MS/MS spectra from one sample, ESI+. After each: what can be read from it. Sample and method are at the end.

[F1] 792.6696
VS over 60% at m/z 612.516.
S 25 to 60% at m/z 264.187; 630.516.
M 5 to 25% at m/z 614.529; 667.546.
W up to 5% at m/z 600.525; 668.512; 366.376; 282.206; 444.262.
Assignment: Ion formula C48H90NO7+; adduct and structure open. This scan alone may not settle the call. Eluted at 23.5 min.

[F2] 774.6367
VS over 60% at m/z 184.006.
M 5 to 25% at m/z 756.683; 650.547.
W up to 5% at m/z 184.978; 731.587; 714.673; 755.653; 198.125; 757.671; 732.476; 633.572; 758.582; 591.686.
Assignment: Tentative composition C44H89NO7P+. This scan alone may not settle the call. Eluted at 23.0 min.

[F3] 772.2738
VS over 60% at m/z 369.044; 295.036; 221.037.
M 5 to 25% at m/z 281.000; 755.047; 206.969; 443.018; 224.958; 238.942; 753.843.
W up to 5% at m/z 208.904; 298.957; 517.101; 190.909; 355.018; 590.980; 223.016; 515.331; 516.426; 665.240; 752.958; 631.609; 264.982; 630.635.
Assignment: Likely siloxane background ion. This scan alone may not settle the call. Confidence 0.93. Eluted at 23.8 min.

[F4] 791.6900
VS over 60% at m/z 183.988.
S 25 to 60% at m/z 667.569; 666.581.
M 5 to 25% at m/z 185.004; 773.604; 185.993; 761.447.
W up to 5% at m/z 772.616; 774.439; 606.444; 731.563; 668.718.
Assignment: Tentative composition C45H94N2O6P+. What was isolated is the M+2 isotope of that ion. Eluted at 23.6 min.

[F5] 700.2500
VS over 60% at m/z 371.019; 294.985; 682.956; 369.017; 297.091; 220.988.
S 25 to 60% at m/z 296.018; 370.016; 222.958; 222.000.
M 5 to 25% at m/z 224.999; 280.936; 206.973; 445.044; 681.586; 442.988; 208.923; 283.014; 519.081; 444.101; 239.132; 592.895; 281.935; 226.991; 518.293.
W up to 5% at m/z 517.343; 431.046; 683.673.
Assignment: Likely siloxane background ion. This scan alone may not settle the call. Confidence 0.93. Eluted at 23.0 min.

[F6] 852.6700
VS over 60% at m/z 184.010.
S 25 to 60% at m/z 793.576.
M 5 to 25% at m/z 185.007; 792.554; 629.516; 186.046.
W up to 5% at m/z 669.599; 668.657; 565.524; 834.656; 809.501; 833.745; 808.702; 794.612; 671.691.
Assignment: Tentative composition C50H93NO7P+. What was isolated is the M+2 isotope of that ion. Eluted at 22.9 min.

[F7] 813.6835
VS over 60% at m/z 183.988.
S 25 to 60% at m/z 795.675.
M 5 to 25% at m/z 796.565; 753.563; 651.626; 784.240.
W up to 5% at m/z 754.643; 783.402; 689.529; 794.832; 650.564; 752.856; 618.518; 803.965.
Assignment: Tentative composition C47H94N2O6P+. This scan alone may not settle the call. Eluted at 23.8 min.

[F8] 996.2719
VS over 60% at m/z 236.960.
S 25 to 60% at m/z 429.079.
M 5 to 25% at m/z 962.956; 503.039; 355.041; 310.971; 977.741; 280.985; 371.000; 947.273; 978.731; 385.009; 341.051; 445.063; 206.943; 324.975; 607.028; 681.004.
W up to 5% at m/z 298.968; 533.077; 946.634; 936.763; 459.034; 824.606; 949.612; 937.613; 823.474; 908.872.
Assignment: Likely siloxane background ion. This scan alone may not settle the call. Confidence 0.93. Eluted at 23.7 min.

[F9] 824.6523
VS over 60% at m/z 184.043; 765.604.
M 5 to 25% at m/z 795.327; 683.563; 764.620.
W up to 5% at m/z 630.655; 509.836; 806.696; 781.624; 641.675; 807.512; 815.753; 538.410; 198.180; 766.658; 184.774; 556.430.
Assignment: Tentative composition C48H91NO7P+. This scan alone may not settle the call. Eluted at 23.1 min.

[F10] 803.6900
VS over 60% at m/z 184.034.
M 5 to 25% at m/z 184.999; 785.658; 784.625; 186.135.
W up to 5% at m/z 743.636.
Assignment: Tentative composition C46H94N2O6P+. What was isolated is the M+2 isotope of that ion. Eluted at 23.9 min.

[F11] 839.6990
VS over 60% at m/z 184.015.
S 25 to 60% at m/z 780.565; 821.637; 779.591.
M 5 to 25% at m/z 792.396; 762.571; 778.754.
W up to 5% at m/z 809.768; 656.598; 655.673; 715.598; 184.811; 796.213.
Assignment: Probably SM 44:3;O2, C49H95N2O6P, as [M+H]+. This scan alone may not settle the call. Confidence 0.74. Eluted at 23.3 min.
Annotated peaks: 184.015: C7H7NO3P+

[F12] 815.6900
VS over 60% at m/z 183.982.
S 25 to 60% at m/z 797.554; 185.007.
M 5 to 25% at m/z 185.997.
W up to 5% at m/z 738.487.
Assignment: Tentative composition C47H94N2O6P+. What was isolated is the M+2 isotope of that ion. Eluted at 23.3 min.

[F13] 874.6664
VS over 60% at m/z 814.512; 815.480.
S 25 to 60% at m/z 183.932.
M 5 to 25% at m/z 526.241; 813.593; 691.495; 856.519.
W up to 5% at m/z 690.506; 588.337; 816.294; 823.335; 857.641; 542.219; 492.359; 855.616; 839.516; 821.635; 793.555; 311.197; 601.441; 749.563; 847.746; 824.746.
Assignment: Tentative composition C52H93NO7P+. This scan alone may not settle the call. Much of the strong signal is not assigned to this ion. Eluted at 22.9 min.

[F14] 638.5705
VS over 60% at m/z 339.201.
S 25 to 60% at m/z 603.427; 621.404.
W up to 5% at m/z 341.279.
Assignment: Tentative composition C39H76NO5+. This scan alone may not settle the call. Much of the strong signal is not assigned to this ion. Eluted at 23.3 min.

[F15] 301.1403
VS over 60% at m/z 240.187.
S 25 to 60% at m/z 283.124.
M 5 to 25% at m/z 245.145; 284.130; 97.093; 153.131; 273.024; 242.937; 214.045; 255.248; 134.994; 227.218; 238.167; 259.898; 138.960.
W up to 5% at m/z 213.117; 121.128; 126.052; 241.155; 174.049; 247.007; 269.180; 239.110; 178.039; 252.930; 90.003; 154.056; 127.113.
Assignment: Ion formula C16H22NaO4+; adduct and structure open. This ion alone may not settle the call. Much of the strong signal is not assigned to this ion. Eluted at 23.1 min.

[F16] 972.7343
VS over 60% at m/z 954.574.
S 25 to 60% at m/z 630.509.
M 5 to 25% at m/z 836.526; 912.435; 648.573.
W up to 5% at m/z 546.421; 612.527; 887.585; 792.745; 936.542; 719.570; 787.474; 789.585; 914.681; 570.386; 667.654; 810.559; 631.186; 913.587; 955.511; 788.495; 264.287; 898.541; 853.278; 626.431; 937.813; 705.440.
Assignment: Tentative composition C54H102NO13+. This scan alone may not settle the call. Much of the strong signal is not assigned to this ion. Eluted at 23.0 min.

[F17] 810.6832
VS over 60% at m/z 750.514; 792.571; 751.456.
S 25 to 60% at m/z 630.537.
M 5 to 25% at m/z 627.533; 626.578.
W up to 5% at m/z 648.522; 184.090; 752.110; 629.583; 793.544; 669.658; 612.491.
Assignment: Tentative composition C48H92NO8+. This scan alone may not settle the call. Much of the strong signal is not assigned to this ion. Eluted at 23.5 min.

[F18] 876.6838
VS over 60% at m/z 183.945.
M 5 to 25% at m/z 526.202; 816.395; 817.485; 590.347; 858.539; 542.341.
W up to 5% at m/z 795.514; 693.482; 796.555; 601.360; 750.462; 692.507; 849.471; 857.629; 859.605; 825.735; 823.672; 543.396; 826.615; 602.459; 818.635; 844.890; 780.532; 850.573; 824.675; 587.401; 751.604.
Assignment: Tentative composition C52H95NO7P+. This scan alone may not settle the call. Much of the strong signal is not assigned to this ion. Eluted at 23.7 min.

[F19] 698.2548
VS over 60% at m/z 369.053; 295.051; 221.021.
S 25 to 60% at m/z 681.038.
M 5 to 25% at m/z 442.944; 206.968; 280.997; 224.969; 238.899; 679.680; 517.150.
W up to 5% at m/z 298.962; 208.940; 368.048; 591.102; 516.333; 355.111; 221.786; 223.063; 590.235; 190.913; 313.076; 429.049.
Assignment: Likely siloxane background ion. This scan alone may not settle the call. Confidence 0.93. Eluted at 23.0 min.

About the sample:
Sample origin: Homo sapiens
MS platform: LTQ Velos ETD
Run details: method: LC-MS/MS lipidomics, positive mode; material: blood plasma; clinical group: undiagnosed disease network participant (proband or relative)
Title: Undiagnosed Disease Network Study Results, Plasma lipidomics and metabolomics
